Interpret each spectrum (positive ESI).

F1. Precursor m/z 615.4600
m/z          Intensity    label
59.0497      17           C3H7O+
67.0546      11           C5H7+
69.0704      7            C5H9+
81.0701      19           C6H9+
83.0857      8            C6H11+
95.0856      24           C7H11+
97.1016      7            C7H13+
107.0852     9            C8H11+
109.1012     14           C8H13+
121.1012     11           C9H13+
123.1168     9            C9H15+
135.1169     9            C10H15+
217.1960     10           C16H25+
235.1306     17           C12H20NaO3+
235.2056     9            C16H27O+
243.2117     8            C18H27+
261.2214     9            C18H29O+
279.2317     32
285.2424     9            C17H33O3+
297.2414     15
319.2246     9
615.4615     100          C36H64NaO6+ precursor
What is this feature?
Tentative composition C36H64NaO6+. The call may need more than this one scan. Confidence 0.58. It comes off at 339 s.

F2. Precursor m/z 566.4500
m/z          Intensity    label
67.0547      19           C5H7+
69.0703      18           C5H9+
71.0859      17           C5H11+
81.0700      35           C6H9+
91.0546      12           C7H7+
95.0856      42           C7H11+
107.0855     18           C8H11+
109.1012     21           C8H13+
119.0853     17           C9H11+
121.1013     21           C9H13+
131.0859     13           C10H11+
133.1011     17           C10H13+
135.1171     13           C10H15+
281.2946     21
282.2777     80           C18H36NO+
283.2837     32
299.3058     15
309.3250     25
310.3089     100          C20H40NO+
311.3148     22
327.3377     19
566.4437     17
Identity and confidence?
Tentative composition C30H65NO6P+. The call may need more than this one scan. Confidence 0.63. It comes off at 339 s.

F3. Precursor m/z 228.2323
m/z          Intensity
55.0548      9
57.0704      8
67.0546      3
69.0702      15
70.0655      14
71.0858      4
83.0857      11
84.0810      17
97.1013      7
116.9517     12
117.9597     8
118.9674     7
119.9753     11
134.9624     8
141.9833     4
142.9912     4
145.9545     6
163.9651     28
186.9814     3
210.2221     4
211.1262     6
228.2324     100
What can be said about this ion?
Tentative composition C14H30NO+. A better scan would help confirm this. It comes off at 340 s.

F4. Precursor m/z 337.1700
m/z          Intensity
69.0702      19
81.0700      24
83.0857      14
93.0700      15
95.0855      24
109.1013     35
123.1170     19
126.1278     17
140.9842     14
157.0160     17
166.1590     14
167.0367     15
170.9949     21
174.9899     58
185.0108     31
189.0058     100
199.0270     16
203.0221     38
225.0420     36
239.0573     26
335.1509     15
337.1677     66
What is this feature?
Fragments with one fitting formula: 166.1590 C11H20N+, 126.1278 C8H16N+, 123.1170 C9H15+, 109.1013 C8H13+, 95.0855 C7H11+, 93.0700 C7H9+, 83.0857 C6H11+, 81.0700 C6H9+, 69.0702 C5H9+. It comes off at 340 s.

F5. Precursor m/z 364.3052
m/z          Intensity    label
57.0704      13           C4H9+
69.0703      3
71.0859      11           C5H11+
73.0288      55           C3H5O2+
81.0702      5            C6H9+
85.1013      7            C6H13+
89.0598      96
95.0856      4
107.0705     6            C4H11O3+
109.1012     3
133.0861     15
151.0966     100          C6H15O4+
152.0995     6
179.0919     8            C7H15O5+
179.1429     4
Best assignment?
Likely 2-[2-(2-dodecoxyethoxy)ethoxy]ethyl formate, CCCCCCCCCCCCOCCOCCOCCOC=O or a close isomer (C19H38O5, [M+NH4]+). Class: Carboxylic acids and derivatives. Confidence 0.71. It comes off at 340 s.
Chance of each structure for C19H38O5 [M+NH4]+: 2-[2-(2-dodecoxyethoxy)ethoxy]ethyl formate, CCCCCCCCCCCCOCCOCCOCCOC=O, p=0.71 | none of these, p=0.29

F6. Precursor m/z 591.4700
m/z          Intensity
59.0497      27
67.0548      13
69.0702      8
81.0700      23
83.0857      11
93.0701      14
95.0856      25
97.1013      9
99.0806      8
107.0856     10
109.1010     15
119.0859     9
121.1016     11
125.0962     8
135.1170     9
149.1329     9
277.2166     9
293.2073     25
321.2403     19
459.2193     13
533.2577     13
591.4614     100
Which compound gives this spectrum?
Fragments with one fitting formula: 149.1329 C11H17+, 135.1170 C10H15+, 121.1016 C9H13+, 119.0859 C9H11+, 109.1010 C8H13+, 107.0856 C8H11+, 97.1013 C7H13+, 95.0856 C7H11+, 93.0701 C7H9+, 83.0857 C6H11+, 81.0700 C6H9+, 69.0702 C5H9+, 67.0548 C5H7+, 59.0497 C3H7O+. It comes off at 340 s.

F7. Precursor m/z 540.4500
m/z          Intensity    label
57.0704      19           C4H9+
59.0497      4
69.0703      6            C5H9+
71.0859      18           C5H11+
73.0288      5            C3H5O2+
73.0652      3
81.0702      8            C6H9+
83.0858      3
85.1014      9            C6H13+
87.0441      3
89.0598      100
95.0856      8            C7H11+
101.0599     8            C5H9O2+
109.1011     7            C8H13+
133.0860     54
177.1125     15
327.2013     22           C14H31O8+
What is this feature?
Ion C28H62NO8+, likely [M+NH4]+ of C28H58O8; structure open. Class: Organooxygen compounds. Confidence 0.87. It comes off at 341 s.
Chance of each structure for C28H58O8 [M+NH4]+: CCCCCCCCCCCCCCOCCOCCOCCOCCOCCOCCOCCO, p=0.38 | CCCCCCCCCCCCC(C)OCCOCCOCCOCCOCCOCCOCCO (in silico), p=0.08 | none of these, p=0.54

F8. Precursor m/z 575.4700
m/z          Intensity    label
59.0496      33           C3H7O+
67.0546      58           C5H7+
69.0703      50           C5H9+
71.0859      30           C5H11+
81.0701      96           C6H9+
83.0858      40           C6H11+
91.0544      26           C7H7+
93.0700      36           C7H9+
95.0855      100          C7H11+
97.1013      39           C7H13+
105.0697     30           C8H9+
107.0858     33           C8H11+
109.1013     43           C8H13+
119.0858     41           C9H11+
121.1017     54           C9H13+
133.1013     29           C10H13+
135.1170     32           C10H15+
145.1016     31           C11H13+
175.1481     38           C13H19+
279.2316     30           C18H31O2+
461.3632     50           C29H49O4+
557.4538     43           C36H61O4+ (H2O lost)
Annotation?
Tentative composition C36H63O5+. It comes off at 341 s.

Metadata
Source: Mus musculus
Acquired on: Q Exactive
Preparation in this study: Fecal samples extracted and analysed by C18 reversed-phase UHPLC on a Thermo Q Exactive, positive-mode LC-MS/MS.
Latitude and longitude as deposited: 42.06 N, 87.67 W
Material: feces
Strain: C57BL/6N
Treatment: control (no sleep disruption)
Time: day 4 of sleep disruption
Medium: regular chow diet
Method: C18 RP UHPLC, Q Exactive, positive mode
Project: ONR MouseStudy
MassIVE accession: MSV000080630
